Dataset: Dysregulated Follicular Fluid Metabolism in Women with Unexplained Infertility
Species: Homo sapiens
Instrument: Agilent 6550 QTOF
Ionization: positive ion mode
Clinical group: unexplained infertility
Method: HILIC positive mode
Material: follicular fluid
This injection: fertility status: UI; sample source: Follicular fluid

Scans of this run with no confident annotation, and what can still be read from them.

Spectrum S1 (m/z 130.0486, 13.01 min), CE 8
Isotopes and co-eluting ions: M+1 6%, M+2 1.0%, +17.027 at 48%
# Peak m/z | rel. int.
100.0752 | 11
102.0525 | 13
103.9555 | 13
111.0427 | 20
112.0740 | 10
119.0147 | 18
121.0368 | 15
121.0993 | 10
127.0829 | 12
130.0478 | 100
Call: Ion formula probably C5H8NO3+.

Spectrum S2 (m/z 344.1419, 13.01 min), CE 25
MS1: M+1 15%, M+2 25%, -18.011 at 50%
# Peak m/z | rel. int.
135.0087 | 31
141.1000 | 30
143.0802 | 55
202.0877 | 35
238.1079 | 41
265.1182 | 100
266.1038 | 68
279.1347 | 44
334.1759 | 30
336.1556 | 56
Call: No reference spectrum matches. No formula scored well. Fragments with one fitting formula: 143.0802 C6H11N2O2+.

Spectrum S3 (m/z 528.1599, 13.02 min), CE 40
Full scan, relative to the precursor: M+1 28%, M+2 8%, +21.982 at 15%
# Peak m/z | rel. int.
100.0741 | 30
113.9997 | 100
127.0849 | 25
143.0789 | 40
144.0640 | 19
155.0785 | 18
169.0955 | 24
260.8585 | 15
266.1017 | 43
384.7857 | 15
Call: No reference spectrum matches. No formula scored well. Fragments with one fitting formula: 144.0640 C6H10NO3+.

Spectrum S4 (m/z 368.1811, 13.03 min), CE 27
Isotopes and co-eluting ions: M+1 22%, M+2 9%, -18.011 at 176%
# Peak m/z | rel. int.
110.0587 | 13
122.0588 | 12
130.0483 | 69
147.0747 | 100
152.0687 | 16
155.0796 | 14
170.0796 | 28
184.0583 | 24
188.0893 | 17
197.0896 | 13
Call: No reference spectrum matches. Candidate ion formulas, none certain: C14H30N3O6S+ 0.10; C17H26N3O6+ 0.08. Fragments with one fitting formula: 147.0747 C5H11N2O3+, 130.0483 C5H8NO3+.

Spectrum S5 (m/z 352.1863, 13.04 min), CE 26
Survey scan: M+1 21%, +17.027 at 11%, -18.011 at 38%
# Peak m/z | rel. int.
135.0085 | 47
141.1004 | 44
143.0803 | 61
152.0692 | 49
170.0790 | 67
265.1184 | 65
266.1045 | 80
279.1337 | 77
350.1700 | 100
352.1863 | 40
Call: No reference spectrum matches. No formula scored well. Fragments with one fitting formula: 143.0803 C6H11N2O2+.

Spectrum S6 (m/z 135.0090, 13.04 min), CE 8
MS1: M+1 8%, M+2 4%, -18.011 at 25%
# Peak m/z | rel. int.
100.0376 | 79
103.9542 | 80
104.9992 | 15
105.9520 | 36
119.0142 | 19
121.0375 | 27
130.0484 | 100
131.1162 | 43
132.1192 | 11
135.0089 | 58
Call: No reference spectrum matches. No formula scored well. Mass differences fit CH2O to 104.9992.

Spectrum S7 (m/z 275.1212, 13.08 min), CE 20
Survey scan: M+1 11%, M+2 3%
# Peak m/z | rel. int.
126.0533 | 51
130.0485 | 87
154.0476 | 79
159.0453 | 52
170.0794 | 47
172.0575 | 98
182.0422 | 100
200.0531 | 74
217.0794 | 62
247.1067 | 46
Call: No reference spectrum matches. No formula scored well. Fragments with one fitting formula: 130.0485 C5H8NO3+.

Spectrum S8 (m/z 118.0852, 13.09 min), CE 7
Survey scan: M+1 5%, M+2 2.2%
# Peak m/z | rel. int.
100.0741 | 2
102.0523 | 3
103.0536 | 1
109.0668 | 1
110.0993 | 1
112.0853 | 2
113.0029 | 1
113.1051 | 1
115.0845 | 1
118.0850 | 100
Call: Ion formula probably C5H12NO2+.

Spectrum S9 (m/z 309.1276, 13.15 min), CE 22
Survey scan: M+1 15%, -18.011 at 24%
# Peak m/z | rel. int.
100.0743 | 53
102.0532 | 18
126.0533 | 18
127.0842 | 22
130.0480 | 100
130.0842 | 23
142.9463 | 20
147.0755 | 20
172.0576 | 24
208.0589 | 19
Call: Ion C11H21N2O8+, likely [M+H]+ of C11H20N2O8; structure open. A better scan would help confirm this.
Peaks: 208.0589: C10H10NO4+; 147.0755: C5H11N2O3+; 130.0842: C6H12NO2+; 130.0480: C5H8NO3+; 126.0533: C6H8NO2+; 102.0532: C4H8NO2+; 100.0743: C5H10NO+
Chance of each structure for C11H20N2O8 [M+H]+: 0.16 NC(=O)CCC(NC1OC(CO)C(O)C(O)C1O)C(=O)O; 0.03 NC(=O)CCC(NC(C=O)C(O)C(O)C(O)CO)C(=O)O (in silico); 0.81 something else

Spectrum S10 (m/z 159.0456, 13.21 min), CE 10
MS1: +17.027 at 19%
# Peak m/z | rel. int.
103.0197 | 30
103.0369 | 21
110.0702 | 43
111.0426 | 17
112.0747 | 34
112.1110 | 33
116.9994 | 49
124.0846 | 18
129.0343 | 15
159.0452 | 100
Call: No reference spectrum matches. No formula scored well. Mass differences fit CH2O to 129.0343, C3H6 to 116.9994, CH4S to 111.0426. Fragments with one fitting formula: 110.0702 C5H8N3+. Often a marker: 110.0702 (histidine immonium); isomers are possible.

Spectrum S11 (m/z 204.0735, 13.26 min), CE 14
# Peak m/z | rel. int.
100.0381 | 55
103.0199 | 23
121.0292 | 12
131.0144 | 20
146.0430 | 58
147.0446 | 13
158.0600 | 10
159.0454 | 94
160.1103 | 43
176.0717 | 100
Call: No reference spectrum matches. No formula scored well. Fragments with one fitting formula: 100.0381 C4H6NO2+.

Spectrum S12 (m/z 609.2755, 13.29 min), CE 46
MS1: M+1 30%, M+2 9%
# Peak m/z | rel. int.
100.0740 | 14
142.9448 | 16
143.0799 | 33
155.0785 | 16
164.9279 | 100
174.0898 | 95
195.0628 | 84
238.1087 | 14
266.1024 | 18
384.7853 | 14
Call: [M+H]+ of C33H40N2O9; best candidate, uncertain: Reserpine, COC(=O)C1C2CC3c4[nH]c5cc(OC)ccc5c4CCN3CC2CC(OC(=O)c2cc(OC)c(OC)c(OC)c2)C1OC.
Peaks: 266.1024: C16H14N2O2+•; 238.1087: C15H14N2O+•; 195.0628: C10H11O4+; 174.0898: C11H12NO+; 143.0799: C6H11N2O2+; 100.0740: C5H10NO+
Chance of each structure for C33H40N2O9 [M+H]+: 0.62 Reserpine, COC(=O)C1C2CC3c4[nH]c5cc(OC)ccc5c4CCN3CC2CC(OC(=O)c2cc(OC)c(OC)c(OC)c2)C1OC; 0.12 Methoserpidine, COC(=O)C1C2CC3c4[nH]c5ccc(OC)cc5c4CCN3CC2CC(OC(=O)c2cc(OC)c(OC)c(OC)c2)C1OC; 0.26 something else

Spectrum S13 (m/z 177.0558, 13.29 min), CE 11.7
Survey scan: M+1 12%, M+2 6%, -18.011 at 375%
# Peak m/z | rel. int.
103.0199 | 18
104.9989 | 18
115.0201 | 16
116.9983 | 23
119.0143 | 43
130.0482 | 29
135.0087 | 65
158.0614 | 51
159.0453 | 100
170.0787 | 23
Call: Reads as iron adduct ion (FeC6H17O2+). A better scan would help confirm this.

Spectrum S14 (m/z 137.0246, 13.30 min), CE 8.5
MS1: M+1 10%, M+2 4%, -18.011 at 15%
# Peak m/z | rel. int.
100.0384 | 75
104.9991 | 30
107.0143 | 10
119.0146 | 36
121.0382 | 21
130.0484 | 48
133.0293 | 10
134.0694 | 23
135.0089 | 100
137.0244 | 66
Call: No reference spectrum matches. No formula scored well. Mass differences fit H2O to 119.0146, CH2O to 107.0143, CH4O to 104.9991.

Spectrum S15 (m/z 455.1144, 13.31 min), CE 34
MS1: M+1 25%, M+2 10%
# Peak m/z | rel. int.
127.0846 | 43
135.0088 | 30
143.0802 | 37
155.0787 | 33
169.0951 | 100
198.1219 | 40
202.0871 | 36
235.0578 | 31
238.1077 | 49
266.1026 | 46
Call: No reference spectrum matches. No formula scored well. Fragments with one fitting formula: 143.0802 C6H11N2O2+.
